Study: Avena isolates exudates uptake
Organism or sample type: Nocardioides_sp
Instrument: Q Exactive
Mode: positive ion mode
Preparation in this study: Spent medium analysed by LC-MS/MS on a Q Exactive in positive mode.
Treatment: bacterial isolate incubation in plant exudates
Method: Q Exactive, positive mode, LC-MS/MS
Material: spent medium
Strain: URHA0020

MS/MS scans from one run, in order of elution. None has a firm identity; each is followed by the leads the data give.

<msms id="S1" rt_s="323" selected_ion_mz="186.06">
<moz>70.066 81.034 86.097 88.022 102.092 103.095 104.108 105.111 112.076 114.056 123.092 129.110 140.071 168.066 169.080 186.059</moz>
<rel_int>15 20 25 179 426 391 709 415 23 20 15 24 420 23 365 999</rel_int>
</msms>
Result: Small ions: 140.071 C7H10NO2+. Formula: undetermined. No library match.

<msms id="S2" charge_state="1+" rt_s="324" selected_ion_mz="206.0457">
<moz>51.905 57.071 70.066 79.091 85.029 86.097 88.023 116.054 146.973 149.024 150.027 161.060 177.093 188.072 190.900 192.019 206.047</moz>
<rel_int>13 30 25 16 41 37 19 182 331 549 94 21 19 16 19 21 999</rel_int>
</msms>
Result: Small ions: 85.029 C4H5O2+. Formula: undetermined. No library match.

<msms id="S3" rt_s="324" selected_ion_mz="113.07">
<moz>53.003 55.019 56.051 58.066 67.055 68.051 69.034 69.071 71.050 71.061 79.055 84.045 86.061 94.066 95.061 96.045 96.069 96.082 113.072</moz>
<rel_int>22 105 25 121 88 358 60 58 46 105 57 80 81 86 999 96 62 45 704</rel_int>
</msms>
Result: Small ions: 96.045 C5H6NO+, 95.061 C5H7N2+, 86.061 C4H8NO+, 84.045 C4H6NO+, 71.061 C3H7N2+, 69.071 C5H9+, 69.034 C4H5O+. Formula: undetermined. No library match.

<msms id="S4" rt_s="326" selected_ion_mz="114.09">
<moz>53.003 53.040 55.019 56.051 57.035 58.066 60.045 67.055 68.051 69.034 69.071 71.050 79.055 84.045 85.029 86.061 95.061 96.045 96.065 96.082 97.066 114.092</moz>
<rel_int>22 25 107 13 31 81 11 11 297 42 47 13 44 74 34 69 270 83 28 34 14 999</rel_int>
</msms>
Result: Formula: undetermined. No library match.

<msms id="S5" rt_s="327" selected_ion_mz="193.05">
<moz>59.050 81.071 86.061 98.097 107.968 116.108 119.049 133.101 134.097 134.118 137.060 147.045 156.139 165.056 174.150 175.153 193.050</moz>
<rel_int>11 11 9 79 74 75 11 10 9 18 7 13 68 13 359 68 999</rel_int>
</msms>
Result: Formula: undetermined. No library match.

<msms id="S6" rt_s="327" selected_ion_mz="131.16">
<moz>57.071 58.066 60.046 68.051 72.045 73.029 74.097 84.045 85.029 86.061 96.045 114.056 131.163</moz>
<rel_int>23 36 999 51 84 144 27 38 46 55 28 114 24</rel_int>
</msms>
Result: Formula: undetermined. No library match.

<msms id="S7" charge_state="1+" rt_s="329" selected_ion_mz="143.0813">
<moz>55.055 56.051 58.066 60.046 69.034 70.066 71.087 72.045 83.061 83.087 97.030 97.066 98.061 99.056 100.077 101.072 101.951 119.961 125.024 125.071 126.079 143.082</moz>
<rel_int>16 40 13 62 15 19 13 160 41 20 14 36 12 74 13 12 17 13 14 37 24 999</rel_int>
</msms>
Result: The ion at 72.045 would be the monomer if this is a proton-bound dimer. Small ions: 125.071 C6H9N2O+, 101.072 C4H9N2O+, 100.077 C5H10NO+, 99.056 C4H7N2O+, 98.061 C5H8NO+, 97.066 C6H9O+, 83.061 C4H7N2+, 72.045 C3H6NO+, 70.066 C4H8N+, 69.034 C4H5O+, 58.066 C3H8N+, 55.055 C4H7+. Formula: undetermined. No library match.

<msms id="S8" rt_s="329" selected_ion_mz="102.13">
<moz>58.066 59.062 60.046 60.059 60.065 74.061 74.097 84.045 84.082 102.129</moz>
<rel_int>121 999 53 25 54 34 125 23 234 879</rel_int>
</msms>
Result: Small ions: 74.097 C4H12N+. Formula: undetermined. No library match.

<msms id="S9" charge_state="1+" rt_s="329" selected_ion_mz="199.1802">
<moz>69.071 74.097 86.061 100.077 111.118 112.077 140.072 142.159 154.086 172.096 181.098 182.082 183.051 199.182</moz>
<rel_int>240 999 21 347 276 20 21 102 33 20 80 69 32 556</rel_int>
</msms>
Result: Small ions: 142.159 C9H20N+, 111.118 C8H15+, 100.077 C5H10NO+, 74.097 C4H12N+, 69.071 C5H9+. Formula: undetermined. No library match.

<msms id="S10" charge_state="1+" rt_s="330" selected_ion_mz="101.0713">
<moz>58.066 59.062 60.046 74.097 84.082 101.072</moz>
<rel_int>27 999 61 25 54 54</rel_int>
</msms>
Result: Formula: undetermined. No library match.

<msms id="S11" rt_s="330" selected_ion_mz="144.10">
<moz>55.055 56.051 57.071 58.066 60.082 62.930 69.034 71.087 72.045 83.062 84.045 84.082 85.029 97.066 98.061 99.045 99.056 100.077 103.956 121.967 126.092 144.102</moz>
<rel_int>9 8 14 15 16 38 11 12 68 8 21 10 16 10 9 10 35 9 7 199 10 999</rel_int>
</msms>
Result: Small ions: 99.056 C4H7N2O+, 84.045 C4H6NO+, 60.082 C3H10N+. Formula: undetermined. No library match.

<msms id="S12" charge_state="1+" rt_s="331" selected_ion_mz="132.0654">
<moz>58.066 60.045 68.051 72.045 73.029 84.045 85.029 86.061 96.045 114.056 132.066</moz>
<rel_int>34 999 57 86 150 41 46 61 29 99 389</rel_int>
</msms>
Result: Small ions: 114.056 C5H8NO2+, 86.061 C4H8NO+, 73.029 C3H5O2+, 72.045 C3H6NO+. Formula: undetermined. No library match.

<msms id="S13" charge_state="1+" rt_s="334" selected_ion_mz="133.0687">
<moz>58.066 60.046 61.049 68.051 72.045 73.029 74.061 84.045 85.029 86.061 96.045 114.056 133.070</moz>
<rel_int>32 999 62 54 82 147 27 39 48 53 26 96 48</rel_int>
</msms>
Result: Composition C5H10NO3+; not identified further. What was isolated is the M+1 isotope of that ion. Estimated probability 0.93.

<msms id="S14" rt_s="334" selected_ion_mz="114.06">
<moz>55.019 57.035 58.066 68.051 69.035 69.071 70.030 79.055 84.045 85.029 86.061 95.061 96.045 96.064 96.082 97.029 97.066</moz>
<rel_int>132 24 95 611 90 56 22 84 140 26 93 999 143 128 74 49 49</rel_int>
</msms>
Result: Formula: undetermined. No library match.

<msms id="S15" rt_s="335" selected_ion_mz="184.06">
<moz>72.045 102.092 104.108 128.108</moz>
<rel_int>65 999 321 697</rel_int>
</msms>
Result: Small ions: 72.045 C3H6NO+. Formula: undetermined. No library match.

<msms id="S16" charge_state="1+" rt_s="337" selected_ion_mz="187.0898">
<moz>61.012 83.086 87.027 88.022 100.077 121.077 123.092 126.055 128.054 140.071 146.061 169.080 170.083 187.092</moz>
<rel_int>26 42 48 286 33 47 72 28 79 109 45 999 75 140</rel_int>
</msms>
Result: Small ions: 123.092 C7H11N2+. Formula: undetermined. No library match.

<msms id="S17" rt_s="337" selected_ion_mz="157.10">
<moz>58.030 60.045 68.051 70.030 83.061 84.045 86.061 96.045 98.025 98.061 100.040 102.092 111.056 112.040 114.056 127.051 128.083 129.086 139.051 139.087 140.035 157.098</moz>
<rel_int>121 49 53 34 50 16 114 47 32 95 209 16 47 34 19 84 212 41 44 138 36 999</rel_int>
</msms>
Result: Small ions: 112.040 C5H6NO2+, 100.040 C4H6NO2+, 98.061 C5H8NO+, 98.025 C4H4NO2+, 86.061 C4H8NO+, 84.045 C4H6NO+, 83.061 C4H7N2+, 70.030 C3H4NO+, 68.051 C4H6N+, 60.045 C2H6NO+. Formula: undetermined. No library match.

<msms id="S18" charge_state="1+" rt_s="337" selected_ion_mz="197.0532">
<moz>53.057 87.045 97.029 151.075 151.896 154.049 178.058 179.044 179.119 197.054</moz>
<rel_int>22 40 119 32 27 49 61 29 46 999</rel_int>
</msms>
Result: Small ions: 97.029 C5H5O2+, 87.045 C4H7O2+. Formula: undetermined. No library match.

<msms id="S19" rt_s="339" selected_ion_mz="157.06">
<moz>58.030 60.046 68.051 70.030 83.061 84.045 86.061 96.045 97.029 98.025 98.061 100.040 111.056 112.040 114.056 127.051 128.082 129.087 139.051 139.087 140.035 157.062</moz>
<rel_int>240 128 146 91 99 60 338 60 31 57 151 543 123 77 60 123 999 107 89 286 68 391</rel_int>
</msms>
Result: Small ions: 140.035 C6H6NO3+, 139.051 C6H7N2O2+, 127.051 C5H7N2O2+, 114.056 C5H8NO2+, 112.040 C5H6NO2+, 111.056 C5H7N2O+, 100.040 C4H6NO2+, 98.061 C5H8NO+, 98.025 C4H4NO2+, 96.045 C5H6NO+, 86.061 C4H8NO+, 84.045 C4H6NO+, 83.061 C4H7N2+. Formula: undetermined. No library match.

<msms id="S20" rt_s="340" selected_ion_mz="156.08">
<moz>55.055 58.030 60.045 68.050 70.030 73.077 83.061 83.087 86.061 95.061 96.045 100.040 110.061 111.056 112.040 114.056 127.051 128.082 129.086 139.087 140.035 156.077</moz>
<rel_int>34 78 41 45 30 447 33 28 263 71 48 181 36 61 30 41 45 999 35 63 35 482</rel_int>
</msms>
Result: Formula: undetermined. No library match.

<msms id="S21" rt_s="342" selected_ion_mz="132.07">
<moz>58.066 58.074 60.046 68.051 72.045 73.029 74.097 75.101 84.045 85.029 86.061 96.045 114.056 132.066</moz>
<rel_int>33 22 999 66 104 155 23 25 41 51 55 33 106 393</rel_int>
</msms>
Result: Formula: undetermined. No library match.

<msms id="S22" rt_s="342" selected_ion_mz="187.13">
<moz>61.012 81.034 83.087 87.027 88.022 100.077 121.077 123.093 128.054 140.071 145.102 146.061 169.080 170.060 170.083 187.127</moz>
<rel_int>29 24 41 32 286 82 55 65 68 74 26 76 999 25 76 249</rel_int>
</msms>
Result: Formula: undetermined. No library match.
